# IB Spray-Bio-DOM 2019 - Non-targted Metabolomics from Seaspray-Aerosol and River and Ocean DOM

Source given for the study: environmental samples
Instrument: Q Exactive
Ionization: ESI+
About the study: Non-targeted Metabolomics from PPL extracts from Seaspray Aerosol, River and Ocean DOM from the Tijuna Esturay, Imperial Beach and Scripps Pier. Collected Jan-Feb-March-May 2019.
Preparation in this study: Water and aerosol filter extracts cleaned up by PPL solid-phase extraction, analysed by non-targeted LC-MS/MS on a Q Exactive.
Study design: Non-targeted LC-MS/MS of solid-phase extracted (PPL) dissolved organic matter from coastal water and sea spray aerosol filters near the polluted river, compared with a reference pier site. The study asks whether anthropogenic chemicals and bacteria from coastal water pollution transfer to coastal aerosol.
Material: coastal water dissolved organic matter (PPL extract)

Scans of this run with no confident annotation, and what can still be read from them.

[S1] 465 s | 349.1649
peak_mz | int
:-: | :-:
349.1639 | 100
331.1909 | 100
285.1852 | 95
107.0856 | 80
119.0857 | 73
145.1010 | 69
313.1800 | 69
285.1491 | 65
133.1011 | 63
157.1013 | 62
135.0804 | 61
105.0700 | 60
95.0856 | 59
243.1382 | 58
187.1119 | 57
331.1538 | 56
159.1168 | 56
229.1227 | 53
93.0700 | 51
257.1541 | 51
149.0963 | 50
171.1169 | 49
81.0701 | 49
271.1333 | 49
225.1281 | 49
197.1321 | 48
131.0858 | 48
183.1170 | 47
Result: Composition C19H25O6+; not identified further. Confidence 1.00.
Peaks:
81.0701: C6H9+
93.0700: C7H9+
95.0856: C7H11+
105.0700: C8H9+
107.0856: C8H11+
119.0857: C9H11+
131.0858: C10H11+
149.0963: C10H13O+
157.1013: C12H13+ (C7H12O6 lost)
159.1168: C12H15+ (C7H10O6 lost)
171.1169: C13H15+ (C6H10O6 lost)
183.1170: C14H15+ (C5H10O6 lost)
187.1119: C13H15O+ (C6H10O5 lost)
197.1321: C15H17+ (C4H8O6 lost)
225.1281: C16H17O+ (C3H8O5 lost)
229.1227: C15H17O2+ (C4H8O4 lost)
243.1382: C16H19O2+ (C3H6O4 lost)
257.1541: C17H21O2+ (C2H4O4 lost)
271.1333: C17H19O3+ (C2H6O3 lost)
285.1491: C18H21O3+ (CH2O2 + H2O lost)
331.1538: C19H23O5+ (H2O lost)
349.1639: C19H25O6+ precursor

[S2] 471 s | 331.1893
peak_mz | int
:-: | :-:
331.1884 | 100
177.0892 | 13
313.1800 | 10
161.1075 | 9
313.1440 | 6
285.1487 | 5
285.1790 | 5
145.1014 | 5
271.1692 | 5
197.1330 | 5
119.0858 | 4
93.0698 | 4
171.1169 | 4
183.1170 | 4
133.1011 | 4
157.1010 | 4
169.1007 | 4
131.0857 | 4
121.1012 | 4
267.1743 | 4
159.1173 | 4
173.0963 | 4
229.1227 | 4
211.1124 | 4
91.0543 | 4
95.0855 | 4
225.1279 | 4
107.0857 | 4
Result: Losses from the precursor: H2O to 313.1800, C2H6O to 285.1487, C2H4O2 to 271.1692, CH2O2 + H2O to 267.1743. Low-mass fragments fit 171.1169 C13H15+, 159.1173 C12H15+, 157.1010 C12H13+, 131.0857 C10H11+, 121.1012 C9H13+, 119.0858 C9H11+, 107.0857 C8H11+, 95.0855 C7H11+, 93.0698 C7H9+, 91.0543 C7H7+. Possible markers: 91.0543 (benzyl or tropylium).

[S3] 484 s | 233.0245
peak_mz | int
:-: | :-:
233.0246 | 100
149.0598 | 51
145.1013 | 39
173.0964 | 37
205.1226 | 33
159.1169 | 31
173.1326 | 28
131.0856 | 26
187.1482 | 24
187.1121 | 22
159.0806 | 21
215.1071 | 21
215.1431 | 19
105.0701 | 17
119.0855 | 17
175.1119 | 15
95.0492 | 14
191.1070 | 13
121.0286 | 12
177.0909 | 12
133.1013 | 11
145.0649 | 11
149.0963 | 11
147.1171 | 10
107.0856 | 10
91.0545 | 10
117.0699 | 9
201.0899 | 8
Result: Low-mass fragments fit 95.0492 C6H7O+.

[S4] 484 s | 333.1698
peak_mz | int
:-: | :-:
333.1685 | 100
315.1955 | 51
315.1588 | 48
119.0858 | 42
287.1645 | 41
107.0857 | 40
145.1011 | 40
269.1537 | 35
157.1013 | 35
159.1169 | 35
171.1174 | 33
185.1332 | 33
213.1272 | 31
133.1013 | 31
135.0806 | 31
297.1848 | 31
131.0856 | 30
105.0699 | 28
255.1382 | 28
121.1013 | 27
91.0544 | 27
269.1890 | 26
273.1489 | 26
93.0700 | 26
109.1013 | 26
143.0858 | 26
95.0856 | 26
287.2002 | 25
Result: Composition C19H25O5+; not identified further. Confidence 1.00.
Peaks:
91.0544: C7H7+
93.0700: C7H9+
95.0856: C7H11+
105.0699: C8H9+
107.0857: C8H11+
109.1013: C8H13+
119.0858: C9H11+
121.1013: C9H13+
131.0856: C10H11+
143.0858: C11H11+ (C8H14O5 lost)
157.1013: C12H13+ (C7H12O5 lost)
159.1169: C12H15+ (C7H10O5 lost)
171.1174: C13H15+ (C6H10O5 lost)
185.1332: C14H17+ (C5H8O5 lost)
213.1272: C15H17O+ (C4H8O4 lost)
255.1382: C17H19O2+ (C2H6O3 lost)
269.1537: C18H21O2+ (CH2O2 + H2O lost)
273.1489: C17H21O3+ (C2H4O2 lost)
287.1645: C18H23O3+ (CH2O2 lost)
315.1588: C19H23O4+ (H2O lost)
333.1685: C19H25O5+ precursor

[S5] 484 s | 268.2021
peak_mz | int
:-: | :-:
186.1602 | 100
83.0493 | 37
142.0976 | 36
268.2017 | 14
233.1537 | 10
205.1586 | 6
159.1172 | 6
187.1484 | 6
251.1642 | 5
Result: Best ion formula, uncertain: C14H26N3O2+. Confidence 0.88.
Peaks:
83.0493: C5H7O+ (C9H19N3O lost)
142.0976: C6H12N3O+ (C8H14O lost)
159.1172: C12H15+ (C2H11N3O2 lost)
186.1602: C9H20N3O+ (C5H6O lost)
268.2017: C14H26N3O2+ precursor

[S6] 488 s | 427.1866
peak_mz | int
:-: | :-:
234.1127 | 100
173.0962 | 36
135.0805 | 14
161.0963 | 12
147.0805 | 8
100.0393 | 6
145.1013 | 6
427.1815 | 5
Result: Tentatively CC(C)(c1ccc(OCC2CNC(=O)O2)cc1)c1ccc(OCC2CNC(=O)O2)cc1 (C23H26N2O6, [M+H]+). Confidence 0.55.
Peaks:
100.0393: C4H6NO2+
147.0805: C10H11O+
173.0962: C12H13O+
234.1127: C13H16NO3+ (C10H11NO3 lost)
Ranked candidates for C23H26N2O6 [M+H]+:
CC(C)(c1ccc(OCC2CNC(=O)O2)cc1)c1ccc(OCC2CNC(=O)O2)cc1 (55%)
something else (45%)

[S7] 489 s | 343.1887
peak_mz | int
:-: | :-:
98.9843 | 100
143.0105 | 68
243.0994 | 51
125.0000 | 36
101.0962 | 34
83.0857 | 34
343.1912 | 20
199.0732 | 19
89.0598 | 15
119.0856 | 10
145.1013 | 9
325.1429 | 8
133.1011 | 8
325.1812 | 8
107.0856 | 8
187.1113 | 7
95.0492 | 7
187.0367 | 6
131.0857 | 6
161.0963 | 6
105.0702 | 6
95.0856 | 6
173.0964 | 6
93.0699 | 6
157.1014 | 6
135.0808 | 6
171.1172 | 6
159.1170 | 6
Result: [M+H]+ of C14H31O7P; a weak lead is bis(2-butoxyethyl) 2-hydroxyethyl phosphate, CCCCOCCOP(=O)(OCCO)OCCOCCCC or something close to it. Confidence 0.51.
Peaks:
83.0857: C6H11+
89.0598: C4H9O2+
93.0699: C7H9+
95.0492: C6H7O+
95.0856: C7H11+
98.9843: H4O4P+
101.0962: C6H13O+
105.0702: C8H9+
107.0856: C8H11+
119.0856: C9H11+
125.0000: C2H6O4P+
131.0857: C10H11+
143.0105: C2H8O5P+
157.1014: C12H13+ (C2H19O7P lost)
159.1170: C12H15+ (C2H17O7P lost)
171.1172: C13H15+ (CH17O7P lost)
173.0964: C12H13O+ (C2H19O6P lost)
187.0367: C4H12O6P+ (C10H20O lost)
187.1113: C13H15O+ (CH17O6P lost)
199.0732: C6H16O5P+ (C8H16O2 lost)
243.0994: C8H20O6P+ (C6H12O lost)
343.1912: C14H32O7P+ precursor
Ranked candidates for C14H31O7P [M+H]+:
bis(2-butoxyethyl) 2-hydroxyethyl phosphate, CCCCOCCOP(=O)(OCCO)OCCOCCCC (23%)
something else (77%)

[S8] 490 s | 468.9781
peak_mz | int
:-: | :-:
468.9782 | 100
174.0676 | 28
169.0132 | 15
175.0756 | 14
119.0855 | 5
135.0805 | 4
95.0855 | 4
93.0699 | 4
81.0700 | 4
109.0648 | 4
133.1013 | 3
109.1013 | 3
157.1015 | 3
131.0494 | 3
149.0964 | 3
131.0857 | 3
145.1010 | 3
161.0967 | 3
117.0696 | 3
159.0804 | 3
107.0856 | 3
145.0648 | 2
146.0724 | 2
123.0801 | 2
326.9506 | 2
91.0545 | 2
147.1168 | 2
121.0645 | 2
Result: Low-mass fragments fit 157.1015 C12H13+, 149.0964 C10H13O+, 147.1168 C11H15+, 131.0857 C10H11+, 123.0801 C8H11O+, 121.0645 C8H9O+, 119.0855 C9H11+, 117.0696 C9H9+, 109.1013 C8H13+, 109.0648 C7H9O+, 107.0856 C8H11+, 95.0855 C7H11+, 93.0699 C7H9+, 91.0545 C7H7+, 81.0700 C6H9+.

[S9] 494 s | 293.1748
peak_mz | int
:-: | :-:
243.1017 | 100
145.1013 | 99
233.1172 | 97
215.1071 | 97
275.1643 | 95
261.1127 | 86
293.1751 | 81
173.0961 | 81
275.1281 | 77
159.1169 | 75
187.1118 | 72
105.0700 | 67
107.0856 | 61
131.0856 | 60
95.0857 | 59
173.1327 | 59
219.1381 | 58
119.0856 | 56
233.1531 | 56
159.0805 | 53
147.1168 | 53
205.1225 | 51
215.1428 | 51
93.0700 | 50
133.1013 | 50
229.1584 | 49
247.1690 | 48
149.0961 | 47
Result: Composition C17H25O4+; not identified further. Confidence 1.00.
Peaks:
93.0700: C7H9+
95.0857: C7H11+ (C10H14O4 lost)
105.0700: C8H9+ (C9H16O4 lost)
107.0856: C8H11+ (C9H14O4 lost)
119.0856: C9H11+ (C8H14O4 lost)
131.0856: C10H11+ (C7H14O4 lost)
147.1168: C11H15+ (C6H10O4 lost)
149.0961: C10H13O+ (C7H12O3 lost)
159.0805: C11H11O+ (C6H14O3 lost)
159.1169: C12H15+ (C5H10O4 lost)
173.0961: C12H13O+ (C5H12O3 lost)
173.1327: C13H17+ (C4H8O4 lost)
187.1118: C13H15O+ (C4H10O3 lost)
205.1225: C13H17O2+ (C4H8O2 lost)
215.1071: C14H15O2+ (C3H10O2 lost)
215.1428: C15H19O+ (C2H6O3 lost)
219.1381: C14H19O2+ (C3H6O2 lost)
229.1584: C16H21O+ (CH2O2 + H2O lost)
233.1172: C14H17O3+ (C3H8O lost)
233.1531: C15H21O2+ (C2H4O2 lost)
247.1690: C16H23O2+ (CH2O2 lost)
275.1643: C17H23O3+ (H2O lost)
293.1751: C17H25O4+ precursor

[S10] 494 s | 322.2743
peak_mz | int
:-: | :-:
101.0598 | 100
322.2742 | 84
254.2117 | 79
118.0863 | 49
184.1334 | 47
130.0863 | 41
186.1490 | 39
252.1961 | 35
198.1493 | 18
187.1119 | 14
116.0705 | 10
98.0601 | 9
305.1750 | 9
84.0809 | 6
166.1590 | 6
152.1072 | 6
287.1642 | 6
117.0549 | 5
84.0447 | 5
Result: C20H36NO2+; most likely C20H35NO2 as [M+H]+. No structure assigned. Confidence 0.89.
Peaks:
84.0447: C4H6NO+
84.0809: C5H10N+
98.0601: C5H8NO+
101.0598: C5H9O2+
116.0705: C5H10NO2+
118.0863: C5H12NO2+
130.0863: C6H12NO2+ (C14H24 lost)
152.1072: C9H14NO+ (C11H22O lost)
166.1590: C11H20N+ (C9H16O2 lost)
184.1334: C10H18NO2+ (C10H18 lost)
186.1490: C10H20NO2+ (C10H16 lost)
198.1493: C11H20NO2+ (C9H16 lost)
252.1961: C15H26NO2+ (C5H10 lost)
254.2117: C15H28NO2+ (C5H8 lost)
322.2742: C20H36NO2+ precursor

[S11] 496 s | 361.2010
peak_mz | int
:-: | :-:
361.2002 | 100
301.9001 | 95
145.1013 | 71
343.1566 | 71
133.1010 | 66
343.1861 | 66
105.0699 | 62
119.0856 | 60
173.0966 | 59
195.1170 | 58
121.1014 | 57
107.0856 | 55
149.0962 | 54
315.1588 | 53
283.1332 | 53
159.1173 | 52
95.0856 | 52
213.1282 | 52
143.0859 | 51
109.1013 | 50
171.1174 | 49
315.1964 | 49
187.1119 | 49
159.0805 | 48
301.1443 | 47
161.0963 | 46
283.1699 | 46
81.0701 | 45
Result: C21H29O5+; most likely C21H28O5 as [M+H]+. No structure assigned. Confidence 0.84.
Peaks:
81.0701: C6H9+
95.0856: C7H11+
105.0699: C8H9+
107.0856: C8H11+
109.1013: C8H13+
119.0856: C9H11+
121.1014: C9H13+
143.0859: C11H11+
149.0962: C10H13O+
159.0805: C11H11O+
159.1173: C12H15+
171.1174: C13H15+ (C8H14O5 lost)
173.0966: C12H13O+ (C9H16O4 lost)
187.1119: C13H15O+ (C8H14O4 lost)
195.1170: C15H15+ (C6H14O5 lost)
213.1282: C15H17O+ (C6H12O4 lost)
283.1332: C18H19O3+ (C3H10O2 lost)
283.1699: C19H23O2+ (C2H6O3 lost)
301.1443: C18H21O4+ (C3H8O lost)
315.1588: C19H23O4+ (C2H6O lost)
315.1964: C20H27O3+ (CH2O2 lost)
361.2002: C21H29O5+ precursor
Ranked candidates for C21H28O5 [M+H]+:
Cortisone, CC12CCC(=O)C=C1CCC1C2C(=O)CC2(C)C1CCC2(O)C(=O)CO (16%)
COC1C(C(C)C)CC2OC23C2(C)CCC4=C(COC4=O)C2CC2OC213 (6%)
15-Methoxymkapwanin, COC1C=C(CCC2(C)C(C)CCC34COC(=O)C3=CCCC42)C(=O)O1 (5%)
something else (73%)

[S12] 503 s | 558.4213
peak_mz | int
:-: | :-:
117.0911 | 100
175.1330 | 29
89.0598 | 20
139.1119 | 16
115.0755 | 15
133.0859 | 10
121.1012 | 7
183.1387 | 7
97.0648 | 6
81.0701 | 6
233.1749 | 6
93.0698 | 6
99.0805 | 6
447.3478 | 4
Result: C27H60NO10+; most likely C27H56O10 as [M+NH4]+. No structure assigned. Likely class: Organooxygen compounds. Confidence 0.88.
Peaks:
81.0701: C6H9+
89.0598: C4H9O2+
93.0698: C7H9+
97.0648: C6H9O+
99.0805: C6H11O+
115.0755: C6H11O2+
117.0911: C6H13O2+
121.1012: C9H13+
139.1119: C9H15O+
175.1330: C9H19O3+
183.1387: C11H19O2+
233.1749: C12H25O4+

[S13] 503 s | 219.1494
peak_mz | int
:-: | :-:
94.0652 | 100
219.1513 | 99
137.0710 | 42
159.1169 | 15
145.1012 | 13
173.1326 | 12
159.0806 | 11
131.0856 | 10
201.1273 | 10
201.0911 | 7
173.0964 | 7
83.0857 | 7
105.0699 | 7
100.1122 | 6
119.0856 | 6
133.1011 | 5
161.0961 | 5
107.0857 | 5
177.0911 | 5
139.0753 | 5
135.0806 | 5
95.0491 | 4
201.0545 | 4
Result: Formula candidates: C13H19N2O+ 0.64. The first would be C13H18N2O as [M+H]+. Assuming C13H19N2O+: peaks explained: 173.0964 C12H13O+, 159.1169 C12H15+, 159.0806 C11H11O+, 137.0710 C7H9N2O+, 131.0856 C10H11+, 119.0856 C9H11+, 107.0857 C8H11+, 105.0699 C8H9+, 100.1122 C6H14N+, 95.0491 C6H7O+, 94.0652 C6H8N+, 83.0857 C6H11+.

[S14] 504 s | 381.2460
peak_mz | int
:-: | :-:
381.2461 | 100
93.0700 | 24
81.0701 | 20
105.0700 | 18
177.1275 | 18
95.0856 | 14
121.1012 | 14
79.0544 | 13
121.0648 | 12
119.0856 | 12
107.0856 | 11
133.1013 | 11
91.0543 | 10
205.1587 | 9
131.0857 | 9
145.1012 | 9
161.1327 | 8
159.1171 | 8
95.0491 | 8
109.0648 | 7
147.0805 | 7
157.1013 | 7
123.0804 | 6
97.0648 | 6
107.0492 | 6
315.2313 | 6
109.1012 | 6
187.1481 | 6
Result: Formula candidates: C22H37O3S+ 0.55. Assuming C22H37O3S+: assigned ions: 315.2313 C21H31O2+, 205.1587 C14H21O+, 187.1481 C14H19+, 177.1275 C12H17O+, 161.1327 C12H17+, 159.1171 C12H15+, 157.1013 C12H13+, 147.0805 C10H11O+, 131.0857 C10H11+, 123.0804 C8H11O+, 121.1012 C9H13+, 121.0648 C8H9O+, 119.0856 C9H11+, 109.1012 C8H13+, 109.0648 C7H9O+, 107.0856 C8H11+, 107.0492 C7H7O+, 105.0700 C8H9+, 97.0648 C6H9O+, 95.0856 C7H11+, 95.0491 C6H7O+, 93.0700 C7H9+, 91.0543 C7H7+, 81.0701 C6H9+, 79.0544 C6H7+.

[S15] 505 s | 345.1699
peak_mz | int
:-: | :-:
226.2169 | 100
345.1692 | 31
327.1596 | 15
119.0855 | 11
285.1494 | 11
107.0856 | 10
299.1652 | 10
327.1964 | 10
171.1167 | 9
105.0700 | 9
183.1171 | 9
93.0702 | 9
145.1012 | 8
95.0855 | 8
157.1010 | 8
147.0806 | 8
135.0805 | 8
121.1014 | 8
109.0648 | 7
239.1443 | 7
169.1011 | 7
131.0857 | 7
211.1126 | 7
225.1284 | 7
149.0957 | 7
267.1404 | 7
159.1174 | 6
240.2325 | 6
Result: Composition C20H25O5+; not identified further.

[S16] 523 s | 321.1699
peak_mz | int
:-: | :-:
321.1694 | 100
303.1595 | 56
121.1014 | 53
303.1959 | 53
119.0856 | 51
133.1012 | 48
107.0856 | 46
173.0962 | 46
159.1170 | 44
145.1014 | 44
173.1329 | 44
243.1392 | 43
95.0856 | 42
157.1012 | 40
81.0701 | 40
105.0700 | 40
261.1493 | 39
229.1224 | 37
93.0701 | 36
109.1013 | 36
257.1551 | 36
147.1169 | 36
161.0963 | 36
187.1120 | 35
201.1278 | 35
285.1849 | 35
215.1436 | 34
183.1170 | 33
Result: C18H25O5+; most likely C18H24O5 as [M+H]+. No structure assigned. Confidence 0.90.
Peaks:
81.0701: C6H9+
93.0701: C7H9+
95.0856: C7H11+
105.0700: C8H9+
107.0856: C8H11+
109.1013: C8H13+
119.0856: C9H11+
121.1014: C9H13+
147.1169: C11H15+ (C7H10O5 lost)
157.1012: C12H13+ (C6H12O5 lost)
159.1170: C12H15+ (C6H10O5 lost)
173.0962: C12H13O+ (C6H12O4 lost)
173.1329: C13H17+ (C5H8O5 lost)
183.1170: C14H15+ (C4H10O5 lost)
187.1120: C13H15O+ (C5H10O4 lost)
201.1278: C14H17O+ (C4H8O4 lost)
215.1436: C15H19O+ (C3H6O4 lost)
229.1224: C15H17O2+ (C3H8O3 lost)
261.1493: C16H21O3+ (C2H4O2 lost)
303.1595: C18H23O4+ (H2O lost)
321.1694: C18H25O5+ precursor

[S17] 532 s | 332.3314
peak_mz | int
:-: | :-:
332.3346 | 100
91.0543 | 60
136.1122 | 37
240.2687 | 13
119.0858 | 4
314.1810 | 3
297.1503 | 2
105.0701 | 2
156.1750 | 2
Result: Formula candidates: C23H42N+ 0.83. Assuming C23H42N+: main product ions: 240.2687 C16H34N+, 156.1750 C10H22N+, 136.1122 C9H14N+, 119.0858 C9H11+, 105.0701 C8H9+, 91.0543 C7H7+.

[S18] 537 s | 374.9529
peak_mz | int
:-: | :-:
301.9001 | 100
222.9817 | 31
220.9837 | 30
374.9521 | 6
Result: Formula candidates: C16H9BrClN2O2+ 0.87. The first would be C16H8BrClN2O2 as [M+H]+.

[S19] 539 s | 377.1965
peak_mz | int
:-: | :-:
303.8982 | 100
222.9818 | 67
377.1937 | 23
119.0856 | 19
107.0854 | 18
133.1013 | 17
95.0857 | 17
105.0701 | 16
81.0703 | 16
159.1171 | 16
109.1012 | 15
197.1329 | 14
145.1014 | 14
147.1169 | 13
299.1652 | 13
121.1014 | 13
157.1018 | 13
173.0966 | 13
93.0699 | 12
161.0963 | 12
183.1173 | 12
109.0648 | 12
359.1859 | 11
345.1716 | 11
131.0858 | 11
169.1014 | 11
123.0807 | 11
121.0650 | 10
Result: C21H29O6+; most likely C21H28O6 as [M+H]+. No structure assigned. Likely class: Prenol lipids. Confidence 0.90.
Peaks:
81.0703: C6H9+
93.0699: C7H9+
95.0857: C7H11+
105.0701: C8H9+
107.0854: C8H11+
109.0648: C7H9O+
109.1012: C8H13+
119.0856: C9H11+
121.0650: C8H9O+
121.1014: C9H13+
123.0807: C8H11O+
131.0858: C10H11+
147.1169: C11H15+
157.1018: C12H13+
159.1171: C12H15+
169.1014: C13H13+
173.0966: C12H13O+
183.1173: C14H15+ (C7H14O6 lost)
197.1329: C15H17+ (C6H12O6 lost)
299.1652: C19H23O3+ (C2H6O3 lost)
359.1859: C21H27O5+ (H2O lost)
377.1937: C21H29O6+ precursor
